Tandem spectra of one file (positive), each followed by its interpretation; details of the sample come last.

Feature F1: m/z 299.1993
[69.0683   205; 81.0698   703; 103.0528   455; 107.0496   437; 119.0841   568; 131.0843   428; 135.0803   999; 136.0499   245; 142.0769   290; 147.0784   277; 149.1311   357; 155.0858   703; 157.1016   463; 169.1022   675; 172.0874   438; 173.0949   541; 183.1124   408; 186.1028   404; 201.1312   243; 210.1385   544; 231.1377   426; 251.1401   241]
Ion formula C20H27O2+; adduct and structure open. tR 10.1 min.

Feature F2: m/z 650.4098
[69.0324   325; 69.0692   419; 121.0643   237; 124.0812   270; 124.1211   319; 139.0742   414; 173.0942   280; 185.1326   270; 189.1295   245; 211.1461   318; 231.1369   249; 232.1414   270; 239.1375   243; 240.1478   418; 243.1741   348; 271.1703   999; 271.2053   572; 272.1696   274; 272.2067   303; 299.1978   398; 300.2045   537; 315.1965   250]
Low-mass fragments fit 69.0692 C5H9+. tR 10.9 min.

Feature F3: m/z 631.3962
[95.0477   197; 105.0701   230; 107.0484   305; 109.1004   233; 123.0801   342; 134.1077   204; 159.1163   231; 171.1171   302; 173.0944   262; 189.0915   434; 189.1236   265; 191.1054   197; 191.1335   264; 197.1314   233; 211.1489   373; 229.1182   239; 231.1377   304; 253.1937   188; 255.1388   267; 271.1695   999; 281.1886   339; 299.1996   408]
Best ion formula, uncertain: C40H55O6+. Confidence 0.54. tR 10.9 min.
Annotated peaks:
- 105.0701 C8H9+
- 107.0484 C7H7O+
- 109.1004 C8H13+
- 123.0801 C8H11O+
- 159.1163 C12H15+
- 171.1171 C13H15+
- 189.0915 C12H13O2+
- 211.1489 C16H19+
- 231.1377 C15H19O2+
- 255.1388 C17H19O2+
- 271.1695 C18H23O2+
- 299.1996 C20H27O2+

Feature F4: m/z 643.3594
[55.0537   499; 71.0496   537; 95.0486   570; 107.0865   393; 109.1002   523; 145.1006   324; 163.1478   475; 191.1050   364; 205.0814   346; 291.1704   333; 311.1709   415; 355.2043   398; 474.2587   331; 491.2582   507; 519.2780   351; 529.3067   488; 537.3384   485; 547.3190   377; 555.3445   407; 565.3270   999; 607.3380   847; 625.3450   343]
Low-mass fragments fit 163.1478 C12H19+, 145.1006 C11H13+, 71.0496 C4H7O+, 55.0537 C4H7+. tR 10.3 min.

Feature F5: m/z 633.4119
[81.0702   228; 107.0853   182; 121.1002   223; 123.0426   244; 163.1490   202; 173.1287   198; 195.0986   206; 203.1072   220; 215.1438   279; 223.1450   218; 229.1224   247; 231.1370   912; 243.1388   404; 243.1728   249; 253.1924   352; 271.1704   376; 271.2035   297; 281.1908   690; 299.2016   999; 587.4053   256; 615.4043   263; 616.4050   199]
Ion formula C40H57O6+; adduct and structure open. tR 10.7 min.

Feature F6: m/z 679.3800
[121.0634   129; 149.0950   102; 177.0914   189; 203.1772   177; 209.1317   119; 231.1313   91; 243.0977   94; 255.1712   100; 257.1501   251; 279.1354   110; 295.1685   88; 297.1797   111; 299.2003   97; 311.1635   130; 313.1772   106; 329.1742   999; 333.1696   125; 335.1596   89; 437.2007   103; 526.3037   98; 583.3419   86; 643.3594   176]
Best ion formula, uncertain: C40H55O9+. This ion alone may not settle the call. Confidence 0.59. tR 10.9 min.
Annotated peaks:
- 177.0914 C11H13O2+
- 209.1317 C16H17+
- 295.1685 C20H23O2+
- 299.2003 C20H27O2+
- 311.1635 C20H23O3+
- 329.1742 C20H25O4+
- 333.1696 C19H25O5+
- 583.3419 C38H47O5+

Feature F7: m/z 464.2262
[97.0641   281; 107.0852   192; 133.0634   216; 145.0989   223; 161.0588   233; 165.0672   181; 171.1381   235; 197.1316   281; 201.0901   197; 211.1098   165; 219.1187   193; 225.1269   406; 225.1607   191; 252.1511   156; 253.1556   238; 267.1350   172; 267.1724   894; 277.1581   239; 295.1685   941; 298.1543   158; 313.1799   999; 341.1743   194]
Best ion formula, uncertain: C24H34NO8+. This scan alone may not settle the call. Confidence 0.87. tR 10.3 min.
Annotated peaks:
- 97.0641 C6H9O+
- 107.0852 C8H11+
- 161.0588 C10H9O2+
- 171.1381 C10H19O2+
- 197.1316 C15H17+
- 201.0901 C13H13O2+
- 225.1269 C16H17O+
- 252.1511 C18H20O+•
- 295.1685 C20H23O2+
- 313.1799 C20H25O3+
- 341.1743 C21H25O4+

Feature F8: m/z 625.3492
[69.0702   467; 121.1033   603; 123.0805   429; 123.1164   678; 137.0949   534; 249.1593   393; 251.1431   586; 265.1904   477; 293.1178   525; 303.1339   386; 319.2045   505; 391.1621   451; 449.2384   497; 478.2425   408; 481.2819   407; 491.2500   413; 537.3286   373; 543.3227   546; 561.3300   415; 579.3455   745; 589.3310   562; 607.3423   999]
Mass differences fit H2O to 607.3423, 2 H2O to 589.3310, CH2O2 to 579.3455. Low-mass fragments fit 123.1164 C9H15+, 123.0805 C8H11O+, 69.0702 C5H9+. tR 10.3 min.

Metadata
Species: Sandwithia guyanensis
MS platform: 6520 Quadrupole Time-of-Flight LC/MS
Preparation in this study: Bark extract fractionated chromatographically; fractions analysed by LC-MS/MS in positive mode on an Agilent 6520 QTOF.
Study design: Untargeted LC-MS/MS profiling of a Sandwithia guyanensis bark extract and its chromatographic fractions. The runs are fractions of one extract, so no group comparison is designed.
Run details: material: bark; fraction: F14
Data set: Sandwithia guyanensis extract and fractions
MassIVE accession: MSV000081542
